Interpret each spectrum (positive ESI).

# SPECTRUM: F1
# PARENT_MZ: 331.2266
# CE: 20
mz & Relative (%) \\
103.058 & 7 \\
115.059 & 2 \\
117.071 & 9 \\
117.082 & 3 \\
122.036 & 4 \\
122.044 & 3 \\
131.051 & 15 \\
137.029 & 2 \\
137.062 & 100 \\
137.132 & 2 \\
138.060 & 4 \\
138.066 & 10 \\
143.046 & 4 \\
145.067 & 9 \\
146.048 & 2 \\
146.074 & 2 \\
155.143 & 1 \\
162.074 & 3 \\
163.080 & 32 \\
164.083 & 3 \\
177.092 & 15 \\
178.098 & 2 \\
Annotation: The ion is C21H31O3+. A better scan would help confirm this. Much of the strong signal is not assigned to this ion. Observed at 96 s.

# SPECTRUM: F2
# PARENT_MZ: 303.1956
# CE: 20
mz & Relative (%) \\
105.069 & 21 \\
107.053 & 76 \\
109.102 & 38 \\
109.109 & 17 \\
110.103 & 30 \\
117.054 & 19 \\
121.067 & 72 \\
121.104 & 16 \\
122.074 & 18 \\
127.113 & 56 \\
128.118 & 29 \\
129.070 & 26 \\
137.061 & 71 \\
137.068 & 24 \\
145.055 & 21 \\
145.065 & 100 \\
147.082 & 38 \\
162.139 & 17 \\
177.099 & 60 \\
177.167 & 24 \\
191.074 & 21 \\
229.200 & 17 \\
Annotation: Best ion formula, uncertain: C19H27O3+. Much of the strong signal is not assigned to this ion. Observed at 96 s.

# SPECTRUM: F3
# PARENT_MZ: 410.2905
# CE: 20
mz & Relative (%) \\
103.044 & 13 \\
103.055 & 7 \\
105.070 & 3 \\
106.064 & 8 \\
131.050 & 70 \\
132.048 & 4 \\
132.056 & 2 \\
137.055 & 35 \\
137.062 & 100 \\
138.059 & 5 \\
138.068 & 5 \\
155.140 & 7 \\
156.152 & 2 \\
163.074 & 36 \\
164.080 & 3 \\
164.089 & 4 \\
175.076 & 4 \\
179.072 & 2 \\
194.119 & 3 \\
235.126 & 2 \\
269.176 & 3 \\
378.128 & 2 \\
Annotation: Best ion formula, uncertain: C23H40NO5+. A better scan would help confirm this. Much of the strong signal is not assigned to this ion. Observed at 96 s.

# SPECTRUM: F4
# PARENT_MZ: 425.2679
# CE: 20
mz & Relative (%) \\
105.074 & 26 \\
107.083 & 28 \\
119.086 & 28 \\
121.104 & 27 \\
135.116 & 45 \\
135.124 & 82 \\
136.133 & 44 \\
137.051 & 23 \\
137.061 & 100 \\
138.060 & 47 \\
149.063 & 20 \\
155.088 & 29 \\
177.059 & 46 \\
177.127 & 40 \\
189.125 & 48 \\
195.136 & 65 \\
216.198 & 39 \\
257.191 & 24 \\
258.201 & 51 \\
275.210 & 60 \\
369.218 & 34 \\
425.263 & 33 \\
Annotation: Low-mass fragments fit 119.086 C9H11+. Observed at 97 s.

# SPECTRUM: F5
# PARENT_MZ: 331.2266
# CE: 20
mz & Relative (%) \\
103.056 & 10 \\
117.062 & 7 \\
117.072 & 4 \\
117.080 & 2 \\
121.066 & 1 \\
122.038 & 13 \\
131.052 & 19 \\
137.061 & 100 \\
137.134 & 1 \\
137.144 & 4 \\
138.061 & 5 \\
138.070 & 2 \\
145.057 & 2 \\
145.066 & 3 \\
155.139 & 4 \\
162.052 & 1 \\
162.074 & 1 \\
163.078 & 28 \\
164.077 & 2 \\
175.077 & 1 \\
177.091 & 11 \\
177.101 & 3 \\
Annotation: The ion is C21H31O3+. A better scan would help confirm this. Much of the strong signal is not assigned to this ion. Observed at 97 s.

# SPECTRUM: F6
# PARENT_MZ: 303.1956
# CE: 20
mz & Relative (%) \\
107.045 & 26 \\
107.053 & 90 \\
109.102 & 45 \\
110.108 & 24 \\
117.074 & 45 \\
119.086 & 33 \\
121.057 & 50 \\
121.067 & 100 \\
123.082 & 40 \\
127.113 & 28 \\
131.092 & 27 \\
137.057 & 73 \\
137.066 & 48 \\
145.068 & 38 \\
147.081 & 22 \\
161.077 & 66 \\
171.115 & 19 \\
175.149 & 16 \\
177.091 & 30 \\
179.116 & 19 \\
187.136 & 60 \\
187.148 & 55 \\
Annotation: Best ion formula, uncertain: C19H27O3+. A better scan would help confirm this. Much of the strong signal is not assigned to this ion. Observed at 97 s.

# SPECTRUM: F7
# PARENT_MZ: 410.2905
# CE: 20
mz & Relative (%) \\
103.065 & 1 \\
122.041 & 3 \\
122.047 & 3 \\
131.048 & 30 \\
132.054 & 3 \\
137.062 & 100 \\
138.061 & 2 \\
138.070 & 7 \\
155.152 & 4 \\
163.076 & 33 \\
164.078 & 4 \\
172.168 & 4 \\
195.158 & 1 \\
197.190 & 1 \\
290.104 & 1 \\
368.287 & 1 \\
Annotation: Best ion formula, uncertain: C23H40NO5+. A better scan would help confirm this. Much of the strong signal is not assigned to this ion. Observed at 97 s.

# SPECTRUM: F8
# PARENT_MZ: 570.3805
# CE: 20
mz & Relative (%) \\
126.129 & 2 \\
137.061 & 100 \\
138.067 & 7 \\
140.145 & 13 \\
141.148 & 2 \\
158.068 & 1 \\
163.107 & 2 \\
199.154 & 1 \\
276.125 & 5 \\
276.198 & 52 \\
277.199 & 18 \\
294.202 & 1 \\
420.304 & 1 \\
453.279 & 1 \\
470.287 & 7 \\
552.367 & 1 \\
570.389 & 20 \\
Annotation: Ranked ion formulas (unconfirmed): C34H52NO6+ 0.70. Assuming C34H52NO6+: fragments: 470.287 C28H40NO5+, 276.198 C17H26NO2+, 276.125 C15H18NO4+, 140.145 C9H18N+, 137.061 C8H9O2+. Observed at 98 s.

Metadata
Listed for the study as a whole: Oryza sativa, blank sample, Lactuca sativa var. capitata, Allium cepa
Mass spectrometer: Waters Xevo G2 Q-Tof
Sample: organism: Zingiber officinale; tissue: rhizome
Study: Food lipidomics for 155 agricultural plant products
